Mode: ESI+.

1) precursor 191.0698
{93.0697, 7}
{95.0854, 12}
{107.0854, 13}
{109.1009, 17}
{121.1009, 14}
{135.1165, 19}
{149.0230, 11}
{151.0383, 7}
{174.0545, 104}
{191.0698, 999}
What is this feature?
Ion formula C11H11O3+; adduct and structure open. Another ion of the same compound would help confirm this. Eluted at 7.4 min.

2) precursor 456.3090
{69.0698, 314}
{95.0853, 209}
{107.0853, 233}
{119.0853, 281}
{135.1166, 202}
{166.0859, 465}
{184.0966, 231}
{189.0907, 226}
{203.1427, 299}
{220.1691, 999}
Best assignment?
Ion formula probably C28H42NO4+. A better scan would help confirm this. (p = 0.90). Eluted at 7.3 min.
Peaks:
69.0698 C5H9+
95.0853 C7H11+
107.0853 C8H11+
119.0853 C9H11+
135.1166 C10H15+
166.0859 C9H12NO2+
184.0966 C9H14NO3+
189.0907 C12H13O2+
203.1427 C14H19O+
220.1691 C14H22NO+

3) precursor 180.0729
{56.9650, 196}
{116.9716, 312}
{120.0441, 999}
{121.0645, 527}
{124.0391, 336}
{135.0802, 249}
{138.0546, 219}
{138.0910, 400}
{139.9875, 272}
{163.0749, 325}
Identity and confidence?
Ion formula probably C10H11O3+. The selected precursor is its M+1 isotope peak. Eluted at 7.2 min.

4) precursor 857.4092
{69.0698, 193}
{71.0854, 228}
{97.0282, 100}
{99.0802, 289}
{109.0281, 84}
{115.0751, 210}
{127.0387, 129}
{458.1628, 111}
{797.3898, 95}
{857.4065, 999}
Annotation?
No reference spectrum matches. No confident formula. Precursor loses C2H4O2 to 797.3898. Small ions: 127.0387 C6H7O3+, 115.0751 C6H11O2+, 109.0281 C6H5O2+, 99.0802 C6H11O+, 97.0282 C5H5O2+, 71.0854 C5H11+, 69.0698 C5H9+. Eluted at 7.3 min.

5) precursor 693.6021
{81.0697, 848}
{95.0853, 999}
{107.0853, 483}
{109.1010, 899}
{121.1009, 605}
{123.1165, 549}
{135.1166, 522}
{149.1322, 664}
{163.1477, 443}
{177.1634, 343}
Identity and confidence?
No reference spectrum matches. No confident formula. Small ions: 163.1477 C12H19+, 149.1322 C11H17+, 135.1166 C10H15+, 123.1165 C9H15+, 121.1009 C9H13+, 109.1010 C8H13+, 107.0853 C8H11+, 95.0853 C7H11+, 81.0697 C6H9+. Eluted at 7.3 min.

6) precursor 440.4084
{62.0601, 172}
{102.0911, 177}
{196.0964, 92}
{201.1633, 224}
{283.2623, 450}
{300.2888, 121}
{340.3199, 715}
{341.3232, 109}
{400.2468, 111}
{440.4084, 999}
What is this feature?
Ion formula probably C27H54NO3+. (p = 0.56). Eluted at 7.3 min.
Peaks:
62.0601 C2H8NO+
102.0911 C5H12NO+
201.1633 C15H21+
283.2623 C18H35O2+
300.2888 C18H38NO2+
340.3199 C21H42NO2+
440.4084 C27H54NO3+ (precursor)
Structure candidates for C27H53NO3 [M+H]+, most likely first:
CCCCCCCCCCCCCCCC(=O)OCCN1C(C)(C)CC(O)CC1(C)C (in silico) 0.14
other 0.86

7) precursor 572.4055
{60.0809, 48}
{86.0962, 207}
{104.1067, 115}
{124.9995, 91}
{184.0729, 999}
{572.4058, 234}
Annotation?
Tentatively the lipid LPC 23:2 or its isomer PC O-23:2 (C31H60NO7P, [M+H-H2O]+). (p = 0.60). Eluted at 7.3 min.
Peaks:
60.0809 C3H10N+
86.0962 C5H12N+
104.1067 C5H14NO+
124.9995 C2H6O4P+
184.0729 C5H15NO4P+
572.4058 C31H59NO6P+ (precursor)

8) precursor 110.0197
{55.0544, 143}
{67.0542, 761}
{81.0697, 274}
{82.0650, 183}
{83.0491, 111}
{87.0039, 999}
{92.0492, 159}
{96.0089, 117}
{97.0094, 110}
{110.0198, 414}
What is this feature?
Probably not a sample metabolite as such: magnesium adduct ion, MgC2H4N3O+. A better scan would help confirm this. (p = 0.89). Eluted at 7.3 min.

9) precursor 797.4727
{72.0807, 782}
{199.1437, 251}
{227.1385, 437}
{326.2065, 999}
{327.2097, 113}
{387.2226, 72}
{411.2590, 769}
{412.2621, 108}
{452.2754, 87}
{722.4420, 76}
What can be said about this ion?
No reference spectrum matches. No confident formula. Small ions: 72.0807 C4H10N+. Eluted at 7.4 min.

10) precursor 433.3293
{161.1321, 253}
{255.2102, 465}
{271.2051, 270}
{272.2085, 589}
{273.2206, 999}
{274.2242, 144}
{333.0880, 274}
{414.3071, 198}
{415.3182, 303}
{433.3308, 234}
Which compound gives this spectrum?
[M+H]+ of C27H44O4; a weak lead is Barbourgenin, CC1C2C(CC3C4CCC5CC(O)CCC5(C)C4CCC32C)OC12CCC(CO)CO2 or something close to it. (p = 0.51). Eluted at 7.2 min.
Peaks:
161.1321 C12H17+
255.2102 C19H27+
271.2051 C19H27O+
273.2206 C19H29O+
415.3182 C27H43O3+ (H2O lost)
433.3308 C27H45O4+ (precursor)

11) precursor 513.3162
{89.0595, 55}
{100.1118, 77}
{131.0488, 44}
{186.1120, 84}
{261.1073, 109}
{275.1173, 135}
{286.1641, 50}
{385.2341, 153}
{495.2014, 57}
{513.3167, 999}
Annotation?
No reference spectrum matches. Formula candidates: C26H45N2O8+ (87% of fragment height). Assuming C26H45N2O8+: peaks explained: 385.2341 C19H33N2O6+, 286.1641 C14H24NO5+, 275.1173 C18H15N2O+, 261.1073 C10H17N2O6+, 186.1120 C9H16NO3+, 131.0488 C9H7O+, 100.1118 C6H14N+, 89.0595 C4H9O2+. Eluted at 7.4 min.

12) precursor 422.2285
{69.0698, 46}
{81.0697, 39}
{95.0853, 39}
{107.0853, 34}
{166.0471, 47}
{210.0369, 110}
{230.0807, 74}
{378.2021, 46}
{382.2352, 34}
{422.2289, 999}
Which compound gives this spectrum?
Ion formula probably C24H33NNaO4+. (p = 0.81). Eluted at 7.3 min.
Peaks:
69.0698 C5H9+
81.0697 C6H9+
95.0853 C7H11+
107.0853 C8H11+
166.0471 C6H9NNaO3+
230.0807 C13H12NO3+
378.2021 C22H29NNaO3+ (C2H4O lost)
422.2289 C24H33NNaO4+ (precursor)

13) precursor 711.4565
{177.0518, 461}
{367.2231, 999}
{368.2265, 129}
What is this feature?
Ion formula probably C44H64NaO6+. Likely class: Prenol lipids. (p = 0.72). Eluted at 7.4 min.
Peaks:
177.0518 C8H10NaO3+
367.2231 C22H32NaO3+

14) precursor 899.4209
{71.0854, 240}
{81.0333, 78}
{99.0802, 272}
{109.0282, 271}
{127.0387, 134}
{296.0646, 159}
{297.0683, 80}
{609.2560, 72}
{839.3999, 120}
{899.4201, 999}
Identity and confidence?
Ion formula probably C42H68NaO19+. (p = 0.56). Eluted at 7.4 min.
Peaks:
71.0854 C5H11+
81.0333 C5H5O+
99.0802 C6H11O+
109.0282 C6H5O2+
127.0387 C6H7O3+
296.0646 C15H13NaO5+•
839.3999 C40H64NaO17+ (C2H4O2 lost)
899.4201 C42H68NaO19+ (precursor)

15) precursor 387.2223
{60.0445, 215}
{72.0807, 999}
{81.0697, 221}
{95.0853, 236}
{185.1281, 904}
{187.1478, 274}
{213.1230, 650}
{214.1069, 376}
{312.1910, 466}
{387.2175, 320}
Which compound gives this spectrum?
Ion C17H31N4O6+, likely [M+H]+ of C17H30N4O6; structure open. A better scan would help confirm this. (p = 0.83). Eluted at 7.3 min.
Peaks:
60.0445 C2H6NO+
72.0807 C4H10N+
81.0697 C6H9+
95.0853 C7H11+
185.1281 C9H17N2O2+
187.1478 C14H19+
213.1230 C10H17N2O3+
214.1069 C10H16NO4+
312.1910 C15H26N3O4+ (C2H5NO2 lost)
Structure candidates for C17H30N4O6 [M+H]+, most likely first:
CC(C)C(NC(=O)C1CC(O)CN1)C(=O)NC(C(=O)NCC(=O)O)C(C)C (in silico) 0.16
other 0.84

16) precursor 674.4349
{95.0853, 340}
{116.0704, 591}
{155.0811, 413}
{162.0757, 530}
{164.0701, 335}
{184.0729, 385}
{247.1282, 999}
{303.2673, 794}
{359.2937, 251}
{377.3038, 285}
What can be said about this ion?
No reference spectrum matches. Formula candidates: C37H60N3O8+ (100% of fragment height). If right, neutral C37H59N3O8, [M+H]+. Assuming C37H60N3O8+: main product ions: 377.3038 C24H41O3+, 359.2937 C24H39O2+, 303.2673 C21H35O+, 247.1282 C10H19N2O5+, 164.0701 C9H10NO2+, 162.0757 C6H12NO4+, 155.0811 C7H11N2O2+, 116.0704 C5H10NO2+, 95.0853 C7H11+. Eluted at 7.3 min.

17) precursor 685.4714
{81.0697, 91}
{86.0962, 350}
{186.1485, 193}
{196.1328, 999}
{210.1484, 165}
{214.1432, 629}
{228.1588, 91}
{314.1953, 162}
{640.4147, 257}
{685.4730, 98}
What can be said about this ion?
[M+NH4]+ of C35H61N3O9; a weak lead is Enniatin I, CCC(C)C1OC(=O)C(C(C)C)N(C)C(=O)C(C(C)C)OC(=O)C(C(C)C)N(C)C(=O)C(C(C)CC)OC(=O)C(C(C)C)N(C)C1=O or something close to it. Likely class: Peptidomimetics. (p = 0.52). Eluted at 7.4 min.
Peaks:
81.0697 C6H9+
86.0962 C5H12N+
186.1485 C10H20NO2+
196.1328 C11H18NO2+
210.1484 C12H20NO2+
214.1432 C11H20NO3+
228.1588 C12H22NO3+
314.1953 C16H28NO5+
640.4147 C33H58N3O9+ (C2H7N lost)
685.4730 C35H65N4O9+ (precursor)

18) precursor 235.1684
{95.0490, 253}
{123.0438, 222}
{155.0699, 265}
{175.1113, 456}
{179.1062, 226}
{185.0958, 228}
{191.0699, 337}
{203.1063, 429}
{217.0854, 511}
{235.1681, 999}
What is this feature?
Ion formula probably C15H23O2+. Eluted at 7.4 min.

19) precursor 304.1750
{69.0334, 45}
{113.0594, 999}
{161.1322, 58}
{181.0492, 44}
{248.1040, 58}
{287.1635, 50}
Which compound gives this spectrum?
[M+NH4]+ of C14H22O6; a weak lead is C=C(C)C(=O)OCCOCCOCCOC(=O)C(=C)C or something close to it. (p = 0.52). Eluted at 7.3 min.
Peaks:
69.0334 C4H5O+
113.0594 C6H9O2+
161.1322 C12H17+
Structure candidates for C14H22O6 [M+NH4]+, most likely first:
C=C(C)C(=O)OCCOCCOCCOC(=O)C(=C)C 0.41
other 0.59

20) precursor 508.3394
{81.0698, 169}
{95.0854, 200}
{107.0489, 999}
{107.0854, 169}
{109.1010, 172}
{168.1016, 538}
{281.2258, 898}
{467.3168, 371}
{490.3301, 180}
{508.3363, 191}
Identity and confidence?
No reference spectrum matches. Formula candidates: C25H51NO7P+ (94% of fragment height); C32H46NO4+ (94% of fragment height). If right, neutral C25H50NO7P, [M+H]+. Assuming C25H51NO7P+: fragments: 490.3301 C25H49NO6P+, 168.1016 C9H14NO2+, 109.1010 C8H13+, 107.0854 C8H11+, 107.0489 C7H7O+, 95.0854 C7H11+, 81.0698 C6H9+. Precursor loses H2O to 490.3301. Eluted at 7.4 min.

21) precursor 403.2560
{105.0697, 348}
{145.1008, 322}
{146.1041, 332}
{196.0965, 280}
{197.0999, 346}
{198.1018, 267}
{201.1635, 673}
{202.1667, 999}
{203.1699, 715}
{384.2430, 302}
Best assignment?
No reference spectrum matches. No confident formula. Small ions: 145.1008 C11H13+, 105.0697 C8H9+. Eluted at 7.3 min.

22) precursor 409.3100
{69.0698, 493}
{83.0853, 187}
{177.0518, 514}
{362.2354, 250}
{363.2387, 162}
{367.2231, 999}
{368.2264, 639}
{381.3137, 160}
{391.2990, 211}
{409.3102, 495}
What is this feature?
Ion formula probably C28H41O2+. Some main peaks are unassigned, so the spectrum may be mixed. Eluted at 7.2 min.

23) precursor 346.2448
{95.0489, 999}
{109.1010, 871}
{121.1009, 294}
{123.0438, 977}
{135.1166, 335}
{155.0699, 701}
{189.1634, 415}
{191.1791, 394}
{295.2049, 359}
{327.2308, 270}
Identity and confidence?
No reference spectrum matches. No confident formula. Small ions: 135.1166 C10H15+, 123.0438 C7H7O2+, 121.1009 C9H13+, 109.1010 C8H13+, 95.0489 C6H7O+. Eluted at 7.4 min.

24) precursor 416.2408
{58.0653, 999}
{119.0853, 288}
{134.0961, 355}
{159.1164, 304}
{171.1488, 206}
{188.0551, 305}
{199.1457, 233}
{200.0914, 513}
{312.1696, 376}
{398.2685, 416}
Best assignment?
Ion formula probably C24H34NO5+. A better scan would help confirm this. (p = 0.88). Eluted at 7.4 min.
Peaks:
58.0653 C3H8N+
119.0853 C9H11+
134.0961 C9H12N+
159.1164 C12H15+
188.0551 C7H10NO5+
200.0914 C9H14NO4+

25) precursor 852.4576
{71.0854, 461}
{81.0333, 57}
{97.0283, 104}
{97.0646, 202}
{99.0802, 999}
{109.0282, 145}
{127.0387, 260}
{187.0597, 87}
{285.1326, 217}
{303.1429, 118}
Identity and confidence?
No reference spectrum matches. No confident formula. Small ions: 127.0387 C6H7O3+, 109.0282 C6H5O2+, 99.0802 C6H11O+, 97.0646 C6H9O+, 97.0283 C5H5O2+, 81.0333 C5H5O+, 71.0854 C5H11+. Eluted at 7.4 min.

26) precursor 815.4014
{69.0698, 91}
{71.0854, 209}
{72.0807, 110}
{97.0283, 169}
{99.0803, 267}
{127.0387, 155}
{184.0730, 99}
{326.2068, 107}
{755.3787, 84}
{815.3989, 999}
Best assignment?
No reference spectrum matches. No confident formula. Precursor loses C2H4O2 to 755.3787. Small ions: 127.0387 C6H7O3+, 99.0803 C6H11O+, 97.0283 C5H5O2+, 72.0807 C4H10N+, 71.0854 C5H11+, 69.0698 C5H9+. Eluted at 7.2 min.

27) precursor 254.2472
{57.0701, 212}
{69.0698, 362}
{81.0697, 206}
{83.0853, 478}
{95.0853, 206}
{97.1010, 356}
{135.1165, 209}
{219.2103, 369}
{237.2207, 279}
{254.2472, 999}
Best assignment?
Ion C16H32NO+, likely [M+H]+ of C16H31NO; structure open. Likely class: Fatty Acyls. (p = 0.75). Eluted at 7.2 min.
Peaks:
57.0701 C4H9+
69.0698 C5H9+
81.0697 C6H9+
83.0853 C6H11+
95.0853 C7H11+
97.1010 C7H13+
135.1165 C10H15+
219.2103 C16H27+ (H2O + NH3 lost)
237.2207 C16H29O+ (NH3 lost)
254.2472 C16H32NO+ (precursor)

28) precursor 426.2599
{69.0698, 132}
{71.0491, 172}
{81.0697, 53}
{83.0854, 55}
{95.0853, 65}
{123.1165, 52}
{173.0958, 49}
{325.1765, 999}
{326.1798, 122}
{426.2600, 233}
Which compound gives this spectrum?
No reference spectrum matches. Formula candidates: C19H41NO7P+ (72% of fragment height). Small ions: 123.1165 C9H15+, 95.0853 C7H11+, 83.0854 C6H11+, 81.0697 C6H9+, 71.0491 C4H7O+, 69.0698 C5H9+. Eluted at 7.2 min.

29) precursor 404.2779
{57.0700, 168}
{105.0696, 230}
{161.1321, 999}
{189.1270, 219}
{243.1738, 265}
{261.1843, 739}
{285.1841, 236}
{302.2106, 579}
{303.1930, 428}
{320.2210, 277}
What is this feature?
Ion formula probably C24H38NO4+. Another ion of the same compound would help confirm this. (p = 0.56). Eluted at 7.2 min.
Peaks:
57.0700 C4H9+
105.0696 C8H9+
161.1321 C12H17+
189.1270 C13H17O+
243.1738 C17H23O+
261.1843 C17H25O2+
285.1841 C19H25O2+
302.2106 C19H28NO2+
320.2210 C19H30NO3+ (C5H8O lost)

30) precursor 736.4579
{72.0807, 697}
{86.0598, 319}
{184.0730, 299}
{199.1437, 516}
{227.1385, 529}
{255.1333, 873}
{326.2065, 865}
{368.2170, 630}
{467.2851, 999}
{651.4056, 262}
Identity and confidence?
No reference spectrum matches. Formula candidates: C35H66N3O13+ (94% of fragment height). Small ions: 86.0598 C4H8NO+, 72.0807 C4H10N+. Eluted at 7.3 min.

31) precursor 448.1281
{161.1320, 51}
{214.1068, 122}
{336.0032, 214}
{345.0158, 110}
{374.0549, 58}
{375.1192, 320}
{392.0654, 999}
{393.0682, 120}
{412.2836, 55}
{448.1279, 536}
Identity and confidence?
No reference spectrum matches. Formula candidates: C18H28NO8P2+ (74% of fragment height). Precursor loses C4H8 to 392.0654. Small ions: 161.1320 C12H17+. Eluted at 7.3 min.

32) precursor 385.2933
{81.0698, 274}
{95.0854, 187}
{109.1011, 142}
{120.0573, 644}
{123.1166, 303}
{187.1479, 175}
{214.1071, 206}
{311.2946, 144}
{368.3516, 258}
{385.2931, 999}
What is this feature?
Ion formula probably C20H42NaO5+. Another ion of the same compound would help confirm this. (p = 0.59). Eluted at 7.4 min.
Peaks:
81.0698 C6H9+
95.0854 C7H11+
109.1011 C8H13+
123.1166 C9H15+
187.1479 C14H19+
311.2946 C20H39O2+ (H3NaO3 lost)
385.2931 C20H42NaO5+ (precursor)

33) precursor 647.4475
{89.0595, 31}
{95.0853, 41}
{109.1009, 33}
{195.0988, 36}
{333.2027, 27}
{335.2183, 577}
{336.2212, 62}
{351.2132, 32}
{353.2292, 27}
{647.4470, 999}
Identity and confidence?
Ion formula probably C36H64NaO8+. A better scan would help confirm this. (p = 0.84). Eluted at 7.3 min.
Peaks:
95.0853 C7H11+
109.1009 C8H13+
195.0988 C9H16NaO3+
333.2027 C18H30NaO4+
335.2183 C18H32NaO4+
351.2132 C18H32NaO5+
353.2292 C18H34NaO5+
647.4470 C36H64NaO8+ (precursor)

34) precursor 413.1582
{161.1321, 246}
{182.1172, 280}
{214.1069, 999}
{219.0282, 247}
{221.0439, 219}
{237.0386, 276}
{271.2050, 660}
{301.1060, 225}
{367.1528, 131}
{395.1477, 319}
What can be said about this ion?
Ion formula probably C23H25O7+. Another ion of the same compound would help confirm this. Eluted at 7.2 min.

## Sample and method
Mass spectrometer: Q Exactive
Sample metadata: method: C18 reverse phase, positive ESI, Q Exactive; run type: pooled QC
Title: Chemical and Genetic Fungal Diversity
Repository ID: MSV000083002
